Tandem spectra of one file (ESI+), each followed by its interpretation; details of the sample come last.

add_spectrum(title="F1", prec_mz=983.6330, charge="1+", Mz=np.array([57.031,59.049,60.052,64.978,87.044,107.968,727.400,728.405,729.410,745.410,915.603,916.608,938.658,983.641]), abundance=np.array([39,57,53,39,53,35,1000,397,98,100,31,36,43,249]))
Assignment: Low-mass fragments fit 87.044 C4H7O2+, 59.049 C3H7O+. Formula: undetermined. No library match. Retention time: 3.5 min.

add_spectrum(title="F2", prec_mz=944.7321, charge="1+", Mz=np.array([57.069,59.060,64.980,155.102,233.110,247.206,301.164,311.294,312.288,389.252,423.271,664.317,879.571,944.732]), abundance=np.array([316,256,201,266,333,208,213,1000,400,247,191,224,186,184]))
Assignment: Low-mass fragments fit 59.060 C2H7N2+, 57.069 C4H9+. Formula: undetermined. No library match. Retention time: 3.7 min.

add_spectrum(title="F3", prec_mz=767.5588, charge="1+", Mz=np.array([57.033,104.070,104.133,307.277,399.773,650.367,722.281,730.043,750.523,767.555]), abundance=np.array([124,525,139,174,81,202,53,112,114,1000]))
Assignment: Low-mass fragments fit 104.070 C4H10NO2+, 57.033 C3H5O+. Formula: undetermined. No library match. Retention time: 4.0 min.

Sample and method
Organism or sample type: Antarctic bacteria
MS platform: Agilent QTOF
Study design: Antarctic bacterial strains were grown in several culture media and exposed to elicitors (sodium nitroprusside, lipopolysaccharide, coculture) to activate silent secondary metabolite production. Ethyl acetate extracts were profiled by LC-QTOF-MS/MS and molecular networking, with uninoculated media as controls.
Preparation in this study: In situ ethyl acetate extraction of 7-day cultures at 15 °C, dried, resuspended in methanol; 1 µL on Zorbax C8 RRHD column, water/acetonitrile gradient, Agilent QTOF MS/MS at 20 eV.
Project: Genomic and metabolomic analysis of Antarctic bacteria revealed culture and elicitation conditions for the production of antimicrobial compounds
Tags: Metabolome, Antarctic, Bacteria
Repository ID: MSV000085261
